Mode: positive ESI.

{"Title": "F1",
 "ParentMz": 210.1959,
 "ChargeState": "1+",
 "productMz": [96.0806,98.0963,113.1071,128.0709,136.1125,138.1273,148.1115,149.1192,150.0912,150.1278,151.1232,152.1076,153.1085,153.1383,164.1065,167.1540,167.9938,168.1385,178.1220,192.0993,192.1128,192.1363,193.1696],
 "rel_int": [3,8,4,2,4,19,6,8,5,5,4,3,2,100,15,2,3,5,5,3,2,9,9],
 "assignment": ["","C6H12N+","C6H13N2+ (loss of C6H11N)","","C9H14N+ (loss of C3H10N2)","C9H16N+ (loss of C3H8N2)","","","","C10H16N+ (loss of C2H8N2)","C9H15N2+ (loss of C3H9N)","","","C9H17N2+ (loss of C3H7N)","","","","","","","","","C12H21N2+ (loss of NH3)"]}
Assignment: Ion C12H24N3+, likely [M+H]+ of C12H23N3; structure open. Estimated probability 0.83. Observed at 424 s.

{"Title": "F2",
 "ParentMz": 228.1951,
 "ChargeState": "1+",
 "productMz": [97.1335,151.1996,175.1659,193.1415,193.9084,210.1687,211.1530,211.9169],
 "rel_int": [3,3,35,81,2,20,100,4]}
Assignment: Ion formula probably C13H26NO2+. Much of the strong signal is not assigned to this ion. Observed at 442 s.

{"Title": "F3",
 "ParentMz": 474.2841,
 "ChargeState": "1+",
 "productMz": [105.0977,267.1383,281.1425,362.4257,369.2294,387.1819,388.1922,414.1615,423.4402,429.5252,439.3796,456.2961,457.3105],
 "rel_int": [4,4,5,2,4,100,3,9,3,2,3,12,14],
 "assignment": ["","","","","C21H29N4O2+","C23H23N4O2+ (loss of C5H13N)","","","","","","",""]}
Assignment: Ion C28H36N5O2+, likely [M+H]+ of C28H35N5O2; structure open. Estimated probability 0.80. Observed at 456 s.

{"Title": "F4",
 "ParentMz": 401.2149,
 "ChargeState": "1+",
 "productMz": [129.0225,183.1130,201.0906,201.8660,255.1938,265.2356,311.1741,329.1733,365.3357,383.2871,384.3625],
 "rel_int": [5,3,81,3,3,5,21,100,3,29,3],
 "assignment": ["","","C13H13O2+","","","","","C20H25O4+ (loss of H8O4)","","",""]}
Assignment: Ion C20H33O8+, likely [M+H]+ of C20H32O8; structure open. Estimated probability 0.76. Observed at 464 s.

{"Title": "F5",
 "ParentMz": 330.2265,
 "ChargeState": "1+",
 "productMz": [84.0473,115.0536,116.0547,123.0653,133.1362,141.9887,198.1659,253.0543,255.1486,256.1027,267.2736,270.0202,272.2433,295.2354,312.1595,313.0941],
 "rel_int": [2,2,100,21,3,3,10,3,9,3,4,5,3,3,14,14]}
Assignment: Ion formula C17H32NO5+; adduct and structure open. A better scan would help confirm this. Observed at 469 s.

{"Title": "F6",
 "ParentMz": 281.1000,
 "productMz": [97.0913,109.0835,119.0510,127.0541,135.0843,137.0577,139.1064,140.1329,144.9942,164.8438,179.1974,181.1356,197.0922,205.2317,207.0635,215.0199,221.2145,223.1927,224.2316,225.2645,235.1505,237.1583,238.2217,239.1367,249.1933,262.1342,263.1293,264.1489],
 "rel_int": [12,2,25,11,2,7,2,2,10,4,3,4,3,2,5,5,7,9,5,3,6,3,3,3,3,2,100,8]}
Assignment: Ion formula C14H17O6+; adduct and structure open. A better scan would help confirm this. Much of the strong signal is not assigned to this ion. Observed at 474 s.

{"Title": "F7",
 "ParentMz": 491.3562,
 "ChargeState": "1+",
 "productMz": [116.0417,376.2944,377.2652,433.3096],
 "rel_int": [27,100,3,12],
 "assignment": ["","C22H38N3O2+","",""]}
Assignment: Ion formula probably C27H47N4O4+. Estimated probability 0.54. Observed at 505 s.

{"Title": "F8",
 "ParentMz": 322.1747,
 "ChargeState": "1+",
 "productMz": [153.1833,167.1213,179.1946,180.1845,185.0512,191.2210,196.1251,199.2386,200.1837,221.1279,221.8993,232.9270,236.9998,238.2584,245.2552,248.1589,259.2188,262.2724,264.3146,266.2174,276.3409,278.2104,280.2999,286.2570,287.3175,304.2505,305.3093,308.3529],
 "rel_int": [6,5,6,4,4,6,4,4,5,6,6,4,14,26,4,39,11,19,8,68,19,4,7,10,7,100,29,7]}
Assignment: Ion formula probably C16H24N3O4+. Observed at 532 s.

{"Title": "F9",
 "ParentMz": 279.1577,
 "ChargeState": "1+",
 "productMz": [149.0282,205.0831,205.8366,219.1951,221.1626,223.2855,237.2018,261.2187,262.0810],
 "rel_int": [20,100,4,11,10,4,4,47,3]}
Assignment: Ion C16H23O4+, likely [M+H]+ of C16H22O4; structure open. Much of the strong signal is not assigned to this ion. Observed at 538 s.

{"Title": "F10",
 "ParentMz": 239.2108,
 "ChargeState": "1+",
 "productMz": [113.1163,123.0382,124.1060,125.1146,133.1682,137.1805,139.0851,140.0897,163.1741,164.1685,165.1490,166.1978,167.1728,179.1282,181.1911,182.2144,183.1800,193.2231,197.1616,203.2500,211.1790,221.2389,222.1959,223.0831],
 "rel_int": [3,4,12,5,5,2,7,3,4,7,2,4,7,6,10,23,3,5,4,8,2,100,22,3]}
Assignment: Ion formula C14H27N2O+; adduct and structure open. A better scan would help confirm this. Much of the strong signal is not assigned to this ion. Observed at 551 s.

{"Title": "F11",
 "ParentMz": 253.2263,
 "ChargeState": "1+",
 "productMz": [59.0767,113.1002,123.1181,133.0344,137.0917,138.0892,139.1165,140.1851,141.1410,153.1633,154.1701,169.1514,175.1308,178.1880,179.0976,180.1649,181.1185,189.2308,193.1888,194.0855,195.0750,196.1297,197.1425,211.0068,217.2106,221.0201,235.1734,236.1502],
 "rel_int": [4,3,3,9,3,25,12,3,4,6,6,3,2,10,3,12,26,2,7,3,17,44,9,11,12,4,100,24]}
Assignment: Ion formula C15H29N2O+; adduct and structure open. A better scan would help confirm this. Much of the strong signal is not assigned to this ion. Observed at 553 s.

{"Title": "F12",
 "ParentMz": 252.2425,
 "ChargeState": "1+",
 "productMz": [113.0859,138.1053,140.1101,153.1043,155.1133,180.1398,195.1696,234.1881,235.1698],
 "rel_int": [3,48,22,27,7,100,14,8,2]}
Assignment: Ion formula C15H30N3+; adduct and structure open. A better scan would help confirm this. Much of the strong signal is not assigned to this ion. Observed at 559 s.

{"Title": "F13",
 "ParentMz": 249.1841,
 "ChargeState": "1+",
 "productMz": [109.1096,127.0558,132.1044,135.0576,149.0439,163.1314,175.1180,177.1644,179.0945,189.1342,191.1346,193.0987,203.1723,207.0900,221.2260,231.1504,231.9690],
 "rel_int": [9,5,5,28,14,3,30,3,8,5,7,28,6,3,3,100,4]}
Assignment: Ion formula C16H25O2+; adduct and structure open. A better scan would help confirm this. Much of the strong signal is not assigned to this ion. Observed at 573 s.

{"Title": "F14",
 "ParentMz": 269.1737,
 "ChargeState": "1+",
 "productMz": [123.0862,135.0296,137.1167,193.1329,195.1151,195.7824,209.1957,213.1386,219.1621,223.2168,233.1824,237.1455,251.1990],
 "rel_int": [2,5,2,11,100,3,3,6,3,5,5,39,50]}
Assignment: Ion formula C15H25O4+; adduct and structure open. A better scan would help confirm this. Much of the strong signal is not assigned to this ion. Observed at 586 s.

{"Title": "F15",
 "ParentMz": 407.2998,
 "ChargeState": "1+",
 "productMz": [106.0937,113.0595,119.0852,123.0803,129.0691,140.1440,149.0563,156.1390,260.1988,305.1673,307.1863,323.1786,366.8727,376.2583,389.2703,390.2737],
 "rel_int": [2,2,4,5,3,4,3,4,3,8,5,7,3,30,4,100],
 "assignment": ["","","","C8H11O+","","","","","","","","","","C21H34N3O3+ (loss of CH5N)","","C22H36N3O3+ (loss of NH3)"]}
Assignment: Ion formula probably C22H39N4O3+. Estimated probability 0.63. Observed at 591 s.

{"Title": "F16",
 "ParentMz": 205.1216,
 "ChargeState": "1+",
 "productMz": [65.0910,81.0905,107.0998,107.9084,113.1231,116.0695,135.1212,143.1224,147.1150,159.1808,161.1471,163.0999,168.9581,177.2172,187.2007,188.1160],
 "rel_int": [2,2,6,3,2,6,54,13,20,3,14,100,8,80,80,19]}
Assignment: Ion formula C13H17O2+; adduct and structure open. A better scan would help confirm this. Much of the strong signal is not assigned to this ion. Observed at 594 s.

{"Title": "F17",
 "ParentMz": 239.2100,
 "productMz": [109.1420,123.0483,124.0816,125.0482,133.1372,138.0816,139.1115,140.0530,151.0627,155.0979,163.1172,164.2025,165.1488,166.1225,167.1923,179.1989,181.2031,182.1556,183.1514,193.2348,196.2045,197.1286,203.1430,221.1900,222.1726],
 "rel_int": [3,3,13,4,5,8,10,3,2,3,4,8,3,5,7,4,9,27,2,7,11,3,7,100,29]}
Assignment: Ion formula probably C14H27N2O+. A better scan would help confirm this. Much of the strong signal is not assigned to this ion. Observed at 618 s.

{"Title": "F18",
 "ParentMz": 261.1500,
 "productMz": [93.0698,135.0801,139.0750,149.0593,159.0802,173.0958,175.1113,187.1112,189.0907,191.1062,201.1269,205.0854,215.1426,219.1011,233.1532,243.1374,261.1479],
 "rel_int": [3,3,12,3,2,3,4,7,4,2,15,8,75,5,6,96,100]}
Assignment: Probably not a sample metabolite as such: calcium adduct ion, CaC13H23N3+. Estimated probability 0.59. Observed at 623 s.

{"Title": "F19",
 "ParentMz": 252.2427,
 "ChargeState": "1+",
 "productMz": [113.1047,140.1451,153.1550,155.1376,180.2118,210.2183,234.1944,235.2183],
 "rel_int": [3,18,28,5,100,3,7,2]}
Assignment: Ion formula C15H30N3+; adduct and structure open. A better scan would help confirm this. Much of the strong signal is not assigned to this ion. Observed at 627 s.

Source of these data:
Source: Homo sapiens
MS platform: LTQ Orbitrap Velos
Preparation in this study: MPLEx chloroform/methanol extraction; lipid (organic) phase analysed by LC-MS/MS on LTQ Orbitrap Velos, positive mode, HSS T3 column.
Sample: extract: MPLEx chloroform/methanol, organic phase; treatment: mock infection; material: primary human airway epithelial cells; time: 12 h; method: lipidomics, positive mode, LTQ Orbitrap Velos, HSS T3 column
Data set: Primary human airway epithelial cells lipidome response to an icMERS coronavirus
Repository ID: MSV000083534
